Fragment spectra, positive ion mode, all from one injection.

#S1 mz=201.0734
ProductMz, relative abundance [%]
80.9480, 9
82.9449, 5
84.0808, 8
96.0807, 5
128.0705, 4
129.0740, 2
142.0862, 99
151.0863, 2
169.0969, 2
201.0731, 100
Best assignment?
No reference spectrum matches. No formula scored well. Fragments with one fitting formula: 96.0807 C6H10N+. Eluted at 20 s.

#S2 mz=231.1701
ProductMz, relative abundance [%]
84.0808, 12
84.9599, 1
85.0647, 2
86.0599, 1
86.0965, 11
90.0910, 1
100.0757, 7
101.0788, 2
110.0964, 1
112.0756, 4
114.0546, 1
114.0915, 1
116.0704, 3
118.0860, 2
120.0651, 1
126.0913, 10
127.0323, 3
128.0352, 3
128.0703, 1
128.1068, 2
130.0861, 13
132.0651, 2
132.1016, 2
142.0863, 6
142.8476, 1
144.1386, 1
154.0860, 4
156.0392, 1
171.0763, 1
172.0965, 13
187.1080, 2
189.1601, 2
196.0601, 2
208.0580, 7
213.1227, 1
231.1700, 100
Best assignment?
Likely formula C11H22N2O3 ([M+H]+, ion C11H23N2O3+). Eluted at 22 s.
Assigned peaks: 231.1700 = precursor | 189.1601 = C9H21N2O2+ | 187.1080 = C8H15N2O3+ | 172.0965 = C8H14NO3+ | 154.0860 = C8H12NO2+ | 144.1386 = C8H18NO+ | 142.0863 = C7H12NO2+ | 132.1016 = C6H14NO2+ | 132.0651 = C5H10NO3+ | 130.0861 = C6H12NO2+ | 128.1068 = C7H14NO+ | 128.0703 = C6H10NO2+ | 126.0913 = C7H12NO+ | 120.0651 = C4H10NO3+ | 118.0860 = C5H12NO2+ | 116.0704 = C5H10NO2+ | 114.0915 = C6H12NO+ | 114.0546 = C5H8NO2+ | 112.0756 = C6H10NO+ | 110.0964 = C7H12N+ | 100.0757 = C5H10NO+ | 90.0910 = C4H12NO+ | 86.0965 = C5H12N+ | 86.0599 = C4H8NO+ | 85.0647 = C5H9O+ | 84.0808 = C5H10N+

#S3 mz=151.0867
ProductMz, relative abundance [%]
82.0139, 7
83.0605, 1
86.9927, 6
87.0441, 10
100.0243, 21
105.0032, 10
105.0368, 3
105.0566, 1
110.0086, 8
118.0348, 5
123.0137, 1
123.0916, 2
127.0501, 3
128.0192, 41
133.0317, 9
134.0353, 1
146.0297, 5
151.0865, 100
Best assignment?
Tentative composition C8H11N2O+. This spectrum alone may not be enough to confirm it. Eluted at 23 s.

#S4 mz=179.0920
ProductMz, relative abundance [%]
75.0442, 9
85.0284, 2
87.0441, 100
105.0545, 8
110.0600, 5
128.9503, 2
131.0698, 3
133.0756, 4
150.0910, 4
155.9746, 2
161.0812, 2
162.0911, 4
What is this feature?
Tentative composition C7H15O5+. Eluted at 29 s.
Assigned peaks: 105.0545 = C4H9O3+ | 87.0441 = C4H7O2+ | 75.0442 = C3H7O2+

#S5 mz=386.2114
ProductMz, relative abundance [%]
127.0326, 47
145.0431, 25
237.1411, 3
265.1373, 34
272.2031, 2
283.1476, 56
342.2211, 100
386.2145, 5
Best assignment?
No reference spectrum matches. Tentative formulas, best first: C18H32N3O4S+ (score 0.24, explains 100%). Precursor loses CO2 to 342.2211. Eluted at 146 s.

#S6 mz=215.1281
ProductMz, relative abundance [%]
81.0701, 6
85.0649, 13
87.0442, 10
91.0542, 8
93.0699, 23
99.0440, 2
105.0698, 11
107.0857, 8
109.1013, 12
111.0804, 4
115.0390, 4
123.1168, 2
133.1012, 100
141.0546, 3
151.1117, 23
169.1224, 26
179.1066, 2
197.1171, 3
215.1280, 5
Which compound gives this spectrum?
A weak lead: FA 11:2;O2, C11H18O4, [M+H]+. Eluted at 168 s.
Assigned peaks: 215.1280 = precursor | 169.1224 = C10H17O2+ | 151.1117 = C10H15O+ | 133.1012 = C10H13+ | 109.1013 = C8H13+ | 107.0857 = C8H11+ | 105.0698 = C8H9+ | 93.0699 = C7H9+ | 91.0542 = C7H7+ | 87.0442 = C4H7O2+ | 85.0649 = C5H9O+ | 81.0701 = C6H9+

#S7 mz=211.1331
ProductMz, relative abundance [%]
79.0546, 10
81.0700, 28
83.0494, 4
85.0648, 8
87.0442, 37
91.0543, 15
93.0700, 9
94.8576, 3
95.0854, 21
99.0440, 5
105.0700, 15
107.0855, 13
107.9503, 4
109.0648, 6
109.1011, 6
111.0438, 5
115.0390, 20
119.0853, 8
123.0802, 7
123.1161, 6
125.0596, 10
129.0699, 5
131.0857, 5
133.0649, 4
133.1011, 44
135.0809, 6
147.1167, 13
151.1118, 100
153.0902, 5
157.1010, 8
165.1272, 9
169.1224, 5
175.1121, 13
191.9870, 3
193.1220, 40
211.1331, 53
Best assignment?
Likely Jasmonic acid, CCC=CCC1C(=O)CCC1CC(=O)O (C12H18O3, [M+H]+). Eluted at 176 s.
Assigned peaks: 211.1331 = precursor | 193.1220 = C12H17O2+ | 175.1121 = C12H15O+ | 169.1224 = C10H17O2+ | 165.1272 = C11H17O+ | 157.1010 = C12H13+ | 153.0902 = C9H13O2+ | 151.1118 = C10H15O+ (*C1CCC(=O)C1CC=CCC) | 147.1167 = C11H15+ | 135.0809 = C9H11O+ | 133.1011 = C10H13+ | 133.0649 = C9H9O+ | 131.0857 = C10H11+ | 129.0699 = C10H9+ | 125.0596 = C7H9O2+ | 123.1161 = C9H15+ | 123.0802 = C8H11O+ | 119.0853 = C9H11+ | 115.0390 = C5H7O3+ | 111.0438 = C6H7O2+ | 109.1011 = C8H13+ | 109.0648 = C7H9O+ | 107.0855 = C8H11+ | 105.0700 = C8H9+ | 99.0440 = C5H7O2+ | 95.0854 = C7H11+ | 93.0700 = C7H9+ | 91.0543 = C7H7+ | 87.0442 = C4H7O2+ | 85.0648 = C5H9O+ | 83.0494 = C5H7O+ | 81.0700 = C6H9+ | 79.0546 = C6H7+
Candidates for C12H18O3 [M+H]+, with the chance of each: Jasmonic acid, CCC=CCC1C(=O)CCC1CC(=O)O: 79% | not listed: 21%

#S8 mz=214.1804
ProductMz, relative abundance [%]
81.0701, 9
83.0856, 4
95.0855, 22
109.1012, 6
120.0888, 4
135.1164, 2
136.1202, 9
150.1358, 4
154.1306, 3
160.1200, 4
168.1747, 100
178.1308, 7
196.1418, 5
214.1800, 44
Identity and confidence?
Likely formula C12H23NO2 ([M+H]+, ion C12H24NO2+). Eluted at 177 s.
Assigned peaks: 214.1800 = precursor | 168.1747 = C11H22N+ | 109.1012 = C8H13+ | 95.0855 = C7H11+ | 81.0701 = C6H9+
Candidates for C12H23NO2 [M+H]+, with the chance of each: C=CCCCCCCCCC(N)C(=O)O (in silico): 12% | 6-hexylpiperidine-2-carboxylic acid, CCCCCCC1CCCC(C(=O)O)N1: 9% | 5-heptylpyrrolidine-2-carboxylic acid, CCCCCCCC1CCC(C(=O)O)N1: 5% | not listed: 74%

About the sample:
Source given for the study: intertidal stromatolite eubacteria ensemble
MS platform: Q Exactive
Preparation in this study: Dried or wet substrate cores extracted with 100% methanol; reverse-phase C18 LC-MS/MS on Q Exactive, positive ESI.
Material: stromatolite substrate core
Core depth: middle
Time: day 2
Setting: Middle of pool
Method: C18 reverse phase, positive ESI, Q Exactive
Extract: methanol (100%)
Data set: South African (Nov 2018) and San Diego (Jan 2019) stromatolites tissue/substrate only ESI+
